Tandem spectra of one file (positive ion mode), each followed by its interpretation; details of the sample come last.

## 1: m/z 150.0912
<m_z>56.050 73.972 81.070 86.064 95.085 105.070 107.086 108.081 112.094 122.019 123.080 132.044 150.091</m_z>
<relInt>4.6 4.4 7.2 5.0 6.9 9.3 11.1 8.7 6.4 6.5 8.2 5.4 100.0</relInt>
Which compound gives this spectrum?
Likely formula C9H11NO ([M+H]+, ion C9H12NO+). Estimated probability 0.74. Observed at 3.7 min.
Annotated peaks: m/z 56.050 C3H6N+ loss of C6H6O; m/z 81.070 C6H9+ loss of C3H3NO; m/z 95.085 C7H11+ loss of C2HNO; m/z 105.070 C8H9+ loss of CH3NO; m/z 107.086 C8H11+ loss of HNCO; m/z 108.081 C7H10N+ loss of C2H2O; m/z 123.080 C8H11O+ loss of HCN; m/z 150.091 C9H12NO+ precursor

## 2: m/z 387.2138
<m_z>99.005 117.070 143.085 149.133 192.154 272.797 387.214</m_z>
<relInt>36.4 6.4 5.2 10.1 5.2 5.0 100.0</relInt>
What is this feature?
Ion formula probably C21H32NaO5+. Estimated probability 0.83. Observed at 3.7 min.
Candidates for C21H32O5 [M+Na]+, with the chance of each: C=C1C(=O)OC2CC(C)=C(C(C)CCCO)C(OC(=O)CC(C)CC)C12, p=16%; COC(=O)OC1CCC2(C)C(=CC(O)C3C2CCC2(C)C(O)CCC32)C1, p=4%; none of these, p=80%
Annotated peaks: m/z 99.005 C2H4NaO3+; m/z 117.070 C9H9+; m/z 143.085 C11H11+; m/z 149.133 C11H17+; m/z 387.214 C21H32NaO5+ precursor

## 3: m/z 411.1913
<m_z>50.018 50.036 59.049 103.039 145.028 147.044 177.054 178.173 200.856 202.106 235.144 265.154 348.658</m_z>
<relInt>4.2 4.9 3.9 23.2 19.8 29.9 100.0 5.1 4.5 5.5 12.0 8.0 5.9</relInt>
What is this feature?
[M+H]+ of C23H26N2O5; best candidate, uncertain: COc1cc(C=CC(=O)NCCCCNC(=O)C=Cc2ccc(O)cc2)ccc1O. Class: Cinnamic acids and derivatives. Estimated probability 0.70. Observed at 3.7 min.
Candidates for C23H26N2O5 [M+H]+, with the chance of each: COc1cc(C=CC(=O)NCCCCNC(=O)C=Cc2ccc(O)cc2)ccc1O, p=70%; Coumaroyl feruloylputrescine, COc1cc(C=CC(=O)N(CCCCN)C(=O)C=Cc2ccc(O)cc2)ccc1O, p=4%; none of these, p=26%
Annotated peaks: m/z 103.039 C4H7O3+; m/z 145.028 C9H5O2+; m/z 147.044 C9H7O2+; m/z 177.054 C10H9O3+; m/z 235.144 C13H19N2O2+; m/z 265.154 C14H21N2O3+

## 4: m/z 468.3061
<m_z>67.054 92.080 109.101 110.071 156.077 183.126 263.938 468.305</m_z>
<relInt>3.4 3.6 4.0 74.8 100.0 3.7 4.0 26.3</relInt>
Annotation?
Likely formula C24H41N3O6 ([M+H]+, ion C24H42N3O6+). Estimated probability 0.89. Observed at 3.8 min.
Annotated peaks: m/z 110.071 C5H8N3+; m/z 156.077 C6H10N3O2+; m/z 468.305 C24H42N3O6+ precursor

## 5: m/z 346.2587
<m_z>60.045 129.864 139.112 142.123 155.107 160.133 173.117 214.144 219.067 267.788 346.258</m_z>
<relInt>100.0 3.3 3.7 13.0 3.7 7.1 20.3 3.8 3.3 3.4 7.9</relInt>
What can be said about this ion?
Ion formula probably C18H36NO5+. This scan alone may not settle the call. Estimated probability 0.82. Observed at 3.8 min.
Annotated peaks: m/z 60.045 C2H6NO+; m/z 142.123 C8H16NO+; m/z 160.133 C8H18NO2+; m/z 173.117 C9H17O3+; m/z 346.258 C18H36NO5+ precursor

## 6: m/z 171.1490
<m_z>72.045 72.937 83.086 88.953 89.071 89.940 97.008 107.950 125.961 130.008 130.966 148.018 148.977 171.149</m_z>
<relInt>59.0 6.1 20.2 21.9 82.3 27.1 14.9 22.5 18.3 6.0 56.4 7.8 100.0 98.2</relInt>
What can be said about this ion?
Ion formula probably C9H19N2O+. Observed at 3.8 min.

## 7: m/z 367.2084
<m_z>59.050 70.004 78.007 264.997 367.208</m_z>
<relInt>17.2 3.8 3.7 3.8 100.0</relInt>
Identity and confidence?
Ion formula probably C18H32NaO6+. This scan alone may not settle the call. Estimated probability 0.82. Observed at 3.8 min.
Annotated peaks: m/z 59.050 C3H7O+; m/z 367.208 C18H32NaO6+ precursor

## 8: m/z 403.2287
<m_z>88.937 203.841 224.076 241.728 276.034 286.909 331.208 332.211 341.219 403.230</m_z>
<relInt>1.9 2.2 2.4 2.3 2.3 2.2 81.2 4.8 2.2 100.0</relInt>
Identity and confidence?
Ion formula probably C18H36NaO8+. This scan alone may not settle the call. Estimated probability 0.78. Observed at 3.9 min.
Annotated peaks: m/z 331.208 C15H32NaO6+ loss of C3H4O2; m/z 403.230 C18H36NaO8+ precursor

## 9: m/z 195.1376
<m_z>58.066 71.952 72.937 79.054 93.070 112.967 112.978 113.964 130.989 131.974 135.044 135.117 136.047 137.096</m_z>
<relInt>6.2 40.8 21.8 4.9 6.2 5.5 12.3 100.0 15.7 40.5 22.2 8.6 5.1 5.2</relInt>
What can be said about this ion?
Likely formula C12H18O2 ([M+H]+, ion C12H19O2+). Much of the strong signal is not assigned to this ion. Observed at 3.9 min.

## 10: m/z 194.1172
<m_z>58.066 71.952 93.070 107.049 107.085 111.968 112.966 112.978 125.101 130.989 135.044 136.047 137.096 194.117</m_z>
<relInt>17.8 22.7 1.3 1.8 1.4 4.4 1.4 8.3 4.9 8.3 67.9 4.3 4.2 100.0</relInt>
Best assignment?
Likely formula C11H16NO2 ([M]+, ion C11H16NO2+). Estimated probability 0.81. Observed at 3.9 min.
Candidates for C11H16NO2 [M]+, with the chance of each: (4-carboxyphenyl)methyl-trimethylazanium, C[N+](C)(C)Cc1ccc(C(=O)O)cc1, p=48%; (3-carboxyphenyl)methyl-trimethylazanium, C[N+](C)(C)Cc1cccc(C(=O)O)c1, p=3%; none of these, p=49%
Annotated peaks: m/z 58.066 C3H8N+; m/z 135.044 C8H7O2+ loss of C3H9N; m/z 137.096 C9H13O+ loss of C2H3NO; m/z 194.117 C11H16NO2+ precursor

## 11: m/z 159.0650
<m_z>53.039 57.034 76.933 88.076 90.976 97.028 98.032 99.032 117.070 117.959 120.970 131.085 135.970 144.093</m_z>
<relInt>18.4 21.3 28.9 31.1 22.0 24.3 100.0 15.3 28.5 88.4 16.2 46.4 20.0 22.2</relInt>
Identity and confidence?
Ion formula probably C7H11O4+. This scan alone may not settle the call. Observed at 4.0 min.

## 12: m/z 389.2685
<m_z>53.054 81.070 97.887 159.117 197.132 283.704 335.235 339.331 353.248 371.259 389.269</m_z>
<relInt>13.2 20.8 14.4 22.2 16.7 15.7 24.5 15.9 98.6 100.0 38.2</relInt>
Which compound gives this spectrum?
Ion formula C24H37O4+; adduct and structure open. Observed at 4.0 min.

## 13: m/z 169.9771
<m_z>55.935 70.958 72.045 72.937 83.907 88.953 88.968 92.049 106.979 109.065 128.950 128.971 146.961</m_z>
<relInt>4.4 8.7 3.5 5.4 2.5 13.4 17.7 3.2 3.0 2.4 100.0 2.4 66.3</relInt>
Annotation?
Reads as inorganic or metal-containing ion. Estimated probability 0.80. Observed at 4.0 min.

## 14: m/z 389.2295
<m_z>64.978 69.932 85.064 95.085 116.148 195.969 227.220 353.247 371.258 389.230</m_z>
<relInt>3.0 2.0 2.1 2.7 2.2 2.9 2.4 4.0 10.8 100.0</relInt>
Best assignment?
Ion formula probably C21H34NaO5+. This scan alone may not settle the call. Observed at 4.0 min.

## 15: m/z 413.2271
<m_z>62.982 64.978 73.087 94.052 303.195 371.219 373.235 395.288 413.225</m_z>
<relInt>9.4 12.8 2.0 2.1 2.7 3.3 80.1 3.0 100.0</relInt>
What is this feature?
Not annotated. Observed at 4.0 min.

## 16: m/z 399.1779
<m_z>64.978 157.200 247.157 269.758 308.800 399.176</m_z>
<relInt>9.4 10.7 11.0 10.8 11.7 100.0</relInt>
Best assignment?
Ion formula probably C21H28NaO6+. This scan alone may not settle the call. Observed at 4.0 min.

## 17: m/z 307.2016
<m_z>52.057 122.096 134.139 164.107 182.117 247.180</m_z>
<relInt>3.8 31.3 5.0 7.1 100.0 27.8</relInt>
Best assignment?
Likely formula C17H26N2O3 ([M+H]+, ion C17H27N2O3+). Estimated probability 0.79. Observed at 4.1 min.
Annotated peaks: m/z 122.096 C8H12N+; m/z 164.107 C10H14NO+; m/z 182.117 C10H16NO2+; m/z 247.180 C15H23N2O+ loss of C2H4O2

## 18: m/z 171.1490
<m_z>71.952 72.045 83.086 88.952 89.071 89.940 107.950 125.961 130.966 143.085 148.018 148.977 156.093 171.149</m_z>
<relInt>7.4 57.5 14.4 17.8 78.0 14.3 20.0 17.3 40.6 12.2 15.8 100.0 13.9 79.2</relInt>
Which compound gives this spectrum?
Ion formula probably C9H19N2O+. Observed at 4.2 min.

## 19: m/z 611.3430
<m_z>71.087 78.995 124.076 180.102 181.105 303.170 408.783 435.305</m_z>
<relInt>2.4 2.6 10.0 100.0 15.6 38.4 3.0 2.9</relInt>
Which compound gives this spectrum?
Likely formula C33H46N4O7 ([M+H]+, ion C33H47N4O7+). Class: Tetrapyrroles and derivatives. Estimated probability 0.85. Observed at 4.2 min.
Annotated peaks: m/z 124.076 C7H10NO+; m/z 180.102 C10H14NO2+; m/z 303.170 C17H23N2O3+

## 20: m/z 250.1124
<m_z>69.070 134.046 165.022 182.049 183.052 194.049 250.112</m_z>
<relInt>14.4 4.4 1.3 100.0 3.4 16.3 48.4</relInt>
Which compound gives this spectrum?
[M+H]+ of C11H15N5S; best candidate, uncertain: N-(3-methylbut-2-enyl)-2-methylsulfanyl-7H-purin-6-amine, CSc1nc(NCC=C(C)C)c2[nH]cnc2n1. Estimated probability 0.62. Observed at 4.2 min.
Candidates for C11H15N5S [M+H]+, with the chance of each: N-(3-methylbut-2-enyl)-2-methylsulfanyl-7H-purin-6-amine, CSc1nc(NCC=C(C)C)c2[nH]cnc2n1, p=62%; none of these, p=38%
Annotated peaks: m/z 69.070 C5H9+; m/z 134.046 C5H4N5+; m/z 182.049 C6H8N5S+ loss of C5H8; m/z 194.049 C7H8N5S+ loss of C4H8; m/z 250.112 C11H16N5S+ precursor

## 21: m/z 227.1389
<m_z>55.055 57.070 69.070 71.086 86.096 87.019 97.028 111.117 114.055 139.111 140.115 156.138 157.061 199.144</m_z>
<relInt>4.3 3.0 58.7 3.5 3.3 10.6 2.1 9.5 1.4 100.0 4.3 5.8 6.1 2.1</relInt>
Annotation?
[M+H]+ of C11H18N2O3; best candidate, uncertain: pentobarbital, CCCC(C)C1(CC)C(=O)NC(=O)NC1=O. Class: Diazines. Estimated probability 0.66. Observed at 4.2 min.
Candidates for C11H18N2O3 [M+H]+, with the chance of each: pentobarbital, CCCC(C)C1(CC)C(=O)NC(=O)NC1=O, p=66%; Amobarbital, CCC1(CCC(C)C)C(=O)N=C(O)NC1=O, p=20%; none of these, p=14%
Annotated peaks: m/z 55.055 C4H7+; m/z 69.070 C5H9+; m/z 87.019 C2H3N2O2+; m/z 111.117 C8H15+; m/z 139.111 C9H15O+ loss of C2H4N2O2; m/z 156.138 C9H18NO+ loss of C2HNO2; m/z 157.061 C6H9N2O3+ loss of C5H10

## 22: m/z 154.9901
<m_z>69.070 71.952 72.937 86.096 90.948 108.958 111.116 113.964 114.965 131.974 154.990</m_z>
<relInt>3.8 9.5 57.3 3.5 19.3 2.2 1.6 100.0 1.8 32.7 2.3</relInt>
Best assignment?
Reads as inorganic or metal-containing ion. Estimated probability 0.80. Observed at 4.2 min.

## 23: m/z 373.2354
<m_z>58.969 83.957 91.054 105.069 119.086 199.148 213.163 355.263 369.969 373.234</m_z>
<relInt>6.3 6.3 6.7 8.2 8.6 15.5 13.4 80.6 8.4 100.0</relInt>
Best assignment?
Ion formula probably C21H34NaO4+. This scan alone may not settle the call. Observed at 4.2 min.

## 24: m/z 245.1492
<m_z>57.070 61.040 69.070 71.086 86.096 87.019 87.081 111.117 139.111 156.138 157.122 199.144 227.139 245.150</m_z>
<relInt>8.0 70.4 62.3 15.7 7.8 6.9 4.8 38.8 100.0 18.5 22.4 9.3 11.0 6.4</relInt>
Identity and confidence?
[M+H]+ of C11H20N2O4; best candidate, uncertain: 2-(carbamoylcarbamoyl)-2-ethyl-3-methylhexanoic acid, CCCC(C)C(CC)(C(=O)O)C(=O)NC(N)=O. Class: Carboxylic acids and derivatives. Estimated probability 0.67. Observed at 4.2 min.
Candidates for C11H20N2O4 [M+H]+, with the chance of each: 2-(carbamoylcarbamoyl)-2-ethyl-3-methylhexanoic acid, CCCC(C)C(CC)(C(=O)O)C(=O)NC(N)=O, p=67%; none of these, p=33%
Annotated peaks: m/z 57.070 C4H9+; m/z 69.070 C5H9+; m/z 71.086 C5H11+; m/z 86.096 C5H12N+; m/z 87.019 C2H3N2O2+; m/z 87.081 C5H11O+; m/z 111.117 C8H15+; m/z 139.111 C9H15O+; m/z 156.138 C9H18NO+ loss of C2H3NO3; m/z 157.122 C9H17O2+ loss of C2H4N2O2; m/z 199.144 C10H19N2O2+ loss of CH2O2; m/z 227.139 C11H19N2O3+ loss of H2O; m/z 245.150 C11H21N2O4+ precursor

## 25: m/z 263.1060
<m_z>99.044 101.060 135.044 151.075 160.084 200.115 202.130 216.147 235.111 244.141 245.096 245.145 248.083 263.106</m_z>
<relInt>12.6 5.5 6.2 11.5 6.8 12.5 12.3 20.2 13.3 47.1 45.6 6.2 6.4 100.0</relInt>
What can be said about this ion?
Ion formula C18H15O2+; adduct and structure open. Observed at 4.3 min.

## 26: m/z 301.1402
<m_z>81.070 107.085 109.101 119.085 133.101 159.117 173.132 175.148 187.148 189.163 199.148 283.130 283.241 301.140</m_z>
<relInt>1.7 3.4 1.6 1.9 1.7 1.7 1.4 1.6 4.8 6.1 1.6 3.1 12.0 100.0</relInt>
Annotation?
Ion formula probably C16H22NaO4+. This scan alone may not settle the call. Estimated probability 0.80. Observed at 4.3 min.
Annotated peaks: m/z 81.070 C6H9+; m/z 107.085 C8H11+; m/z 109.101 C8H13+; m/z 119.085 C9H11+; m/z 133.101 C10H13+; m/z 159.117 C12H15+; m/z 173.132 C13H17+; m/z 175.148 C13H19+; m/z 187.148 C14H19+; m/z 189.163 C14H21+; m/z 199.148 C15H19+; m/z 283.130 C16H20NaO3+ loss of H2O; m/z 301.140 C16H22NaO4+ precursor

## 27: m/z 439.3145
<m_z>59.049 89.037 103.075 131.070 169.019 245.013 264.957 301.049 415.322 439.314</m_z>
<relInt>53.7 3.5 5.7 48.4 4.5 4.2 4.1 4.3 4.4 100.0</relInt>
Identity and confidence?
Low-mass fragments fit 131.070 C6H11O3+, 103.075 C5H11O2+, 59.049 C3H7O+. Observed at 4.3 min.

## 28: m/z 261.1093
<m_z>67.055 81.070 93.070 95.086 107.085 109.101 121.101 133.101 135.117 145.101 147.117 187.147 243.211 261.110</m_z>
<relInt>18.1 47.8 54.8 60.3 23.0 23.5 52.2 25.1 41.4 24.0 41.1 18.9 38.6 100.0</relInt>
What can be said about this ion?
Likely formula C13H18O4 ([M+Na]+, ion C13H18NaO4+). Estimated probability 0.73. Observed at 4.4 min.
Annotated peaks: m/z 67.055 C5H7+; m/z 81.070 C6H9+; m/z 93.070 C7H9+; m/z 95.086 C7H11+; m/z 107.085 C8H11+; m/z 109.101 C8H13+; m/z 121.101 C9H13+; m/z 133.101 C10H13+; m/z 135.117 C10H15+; m/z 145.101 C11H13+; m/z 147.117 C11H15+; m/z 261.110 C13H18NaO4+ precursor

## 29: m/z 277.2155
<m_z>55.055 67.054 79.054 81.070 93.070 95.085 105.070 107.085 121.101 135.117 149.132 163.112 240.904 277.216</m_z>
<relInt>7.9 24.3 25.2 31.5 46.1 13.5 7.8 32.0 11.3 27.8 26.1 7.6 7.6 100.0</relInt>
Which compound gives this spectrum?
Probably FA 18:3;O, C18H30O3, as [M+H-H2O]+. Estimated probability 0.71. Observed at 4.4 min.
Annotated peaks: m/z 55.055 C4H7+; m/z 67.054 C5H7+; m/z 79.054 C6H7+; m/z 81.070 C6H9+; m/z 93.070 C7H9+; m/z 95.085 C7H11+; m/z 105.070 C8H9+; m/z 107.085 C8H11+; m/z 121.101 C9H13+; m/z 135.117 C10H15+; m/z 149.132 C11H17+; m/z 163.112 C11H15O+; m/z 277.216 C18H29O2+ precursor

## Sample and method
Sample origin: Rattus
MS platform: Q Exactive
Preparation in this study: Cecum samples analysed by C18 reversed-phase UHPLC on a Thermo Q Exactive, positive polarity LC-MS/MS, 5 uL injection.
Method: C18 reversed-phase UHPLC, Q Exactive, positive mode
Material: cecum
Data set: SEED - Rat Cecum
Keywords: SEED, CMI, rat, cecum
